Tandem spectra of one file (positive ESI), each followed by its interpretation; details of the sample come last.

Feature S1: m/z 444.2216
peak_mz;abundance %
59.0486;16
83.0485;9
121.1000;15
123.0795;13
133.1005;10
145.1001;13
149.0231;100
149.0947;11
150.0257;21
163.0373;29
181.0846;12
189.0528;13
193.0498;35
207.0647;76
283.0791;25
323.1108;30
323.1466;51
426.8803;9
Ion formula probably C21H34NO9+. Eluted at 742 s.
Fragment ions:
  m/z 207.0647 C11H11O4+
  m/z 193.0498 C10H9O4+
  m/z 181.0846 C10H13O3+
  m/z 149.0947 C10H13O+
  m/z 149.0231 C8H5O3+
  m/z 145.1001 C11H13+
  m/z 133.1005 C10H13+
  m/z 123.0795 C8H11O+
  m/z 121.1000 C9H13+
  m/z 83.0485 C5H7O+
  m/z 59.0486 C3H7O+

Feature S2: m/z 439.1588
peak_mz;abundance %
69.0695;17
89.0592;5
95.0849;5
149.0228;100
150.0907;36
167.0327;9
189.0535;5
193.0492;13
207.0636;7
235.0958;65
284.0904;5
Ion formula probably C21H27O10+. Eluted at 742 s.
Fragment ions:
  m/z 235.0958 C13H15O4+
  m/z 207.0636 C11H11O4+
  m/z 193.0492 C10H9O4+
  m/z 189.0535 C11H9O3+
  m/z 167.0327 C8H7O4+
  m/z 149.0228 C8H5O3+
  m/z 95.0849 C7H11+
  m/z 89.0592 C4H9O2+
  m/z 69.0695 C5H9+

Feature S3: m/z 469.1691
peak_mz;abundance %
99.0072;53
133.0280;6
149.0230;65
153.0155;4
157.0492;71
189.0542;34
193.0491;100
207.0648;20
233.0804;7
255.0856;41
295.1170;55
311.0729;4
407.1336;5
C22H29O11+; most likely C22H28O11 as [M+H]+. No structure assigned. Eluted at 743 s.
Fragment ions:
  m/z 407.1336 C20H23O9+ (C2H6O2 lost)
  m/z 295.1170 C15H19O6+ (C7H10O5 lost)
  m/z 255.0856 C12H15O6+
  m/z 233.0804 C13H13O4+
  m/z 207.0648 C11H11O4+
  m/z 193.0491 C10H9O4+
  m/z 189.0542 C11H9O3+
  m/z 157.0492 C7H9O4+
  m/z 149.0230 C8H5O3+
  m/z 133.0280 C8H5O2+
  m/z 99.0072 C4H3O3+

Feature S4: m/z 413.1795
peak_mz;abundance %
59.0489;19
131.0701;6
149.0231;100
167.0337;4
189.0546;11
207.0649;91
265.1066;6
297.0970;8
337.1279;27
C20H29O9+; most likely C20H28O9 as [M+H]+. No structure assigned. Class: Benzene and substituted derivatives. Eluted at 752 s.
Fragment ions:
  m/z 337.1279 C17H21O7+ (C3H8O2 lost)
  m/z 265.1066 C14H17O5+ (C6H12O4 lost)
  m/z 207.0649 C11H11O4+
  m/z 189.0546 C11H9O3+
  m/z 167.0337 C8H7O4+
  m/z 149.0231 C8H5O3+
  m/z 131.0701 C6H11O3+
  m/z 59.0489 C3H7O+

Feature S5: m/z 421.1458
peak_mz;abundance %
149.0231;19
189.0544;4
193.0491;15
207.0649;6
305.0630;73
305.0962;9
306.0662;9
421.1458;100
C19H26NaO9+; most likely C19H26O9 as [M+Na]+. No structure assigned. Eluted at 754 s.
Fragment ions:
  m/z 421.1458 C19H26NaO9+ precursor
  m/z 305.0630 C13H14NaO7+ (C6H12O2 lost)
  m/z 207.0649 C11H11O4+
  m/z 193.0491 C10H9O4+
  m/z 189.0544 C11H9O3+
  m/z 149.0231 C8H5O3+

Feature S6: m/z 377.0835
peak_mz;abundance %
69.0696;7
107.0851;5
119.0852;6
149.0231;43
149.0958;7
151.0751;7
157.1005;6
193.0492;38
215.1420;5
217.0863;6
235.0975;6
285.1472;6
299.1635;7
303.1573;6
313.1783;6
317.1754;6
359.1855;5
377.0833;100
Ion formula probably C16H18NaO9+. Eluted at 767 s.
Fragment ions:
  m/z 377.0833 C16H18NaO9+ precursor
  m/z 193.0492 C10H9O4+ (C6H9NaO5 lost)
  m/z 157.1005 C12H13+
  m/z 151.0751 C9H11O2+
  m/z 149.0958 C10H13O+
  m/z 149.0231 C8H5O3+
  m/z 119.0852 C9H11+
  m/z 107.0851 C8H11+
  m/z 69.0696 C5H9+
Structure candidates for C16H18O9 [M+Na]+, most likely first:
  Scopolin, COc1cc2ccc(=O)oc2cc1OC1OC(CO)C(O)C(O)C1O, p=0.25
  something else, p=0.75

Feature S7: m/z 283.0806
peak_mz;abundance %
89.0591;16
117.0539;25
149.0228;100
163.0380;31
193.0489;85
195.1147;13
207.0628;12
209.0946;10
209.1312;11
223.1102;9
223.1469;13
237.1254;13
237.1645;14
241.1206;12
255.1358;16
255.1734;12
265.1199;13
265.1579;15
C13H15O7+; most likely C13H14O7 as [M+H]+. No structure assigned. Eluted at 769 s.
Fragment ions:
  m/z 193.0489 C10H9O4+ (C3H6O3 lost)
  m/z 163.0380 C9H7O3+ (C4H8O4 lost)
  m/z 149.0228 C8H5O3+ (C5H10O4 lost)
  m/z 117.0539 C5H9O3+ (C8H6O4 lost)
  m/z 89.0591 C4H9O2+ (C9H6O5 lost)

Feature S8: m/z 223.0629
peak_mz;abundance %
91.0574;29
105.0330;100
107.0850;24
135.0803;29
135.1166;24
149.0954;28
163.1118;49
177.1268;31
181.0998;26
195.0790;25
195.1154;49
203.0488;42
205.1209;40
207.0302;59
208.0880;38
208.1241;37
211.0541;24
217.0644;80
Small ions: 135.0803 C9H11O+, 107.0850 C8H11+. Formula: undetermined. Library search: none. Eluted at 773 s.

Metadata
Source given for the study: environmental samples
MS platform: Q Exactive
Preparation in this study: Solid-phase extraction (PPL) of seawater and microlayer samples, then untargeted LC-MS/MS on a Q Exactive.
Setting: seaspray mesocosm
Extract: solid-phase extraction (PPL)
Material: dissolved organic matter
Study: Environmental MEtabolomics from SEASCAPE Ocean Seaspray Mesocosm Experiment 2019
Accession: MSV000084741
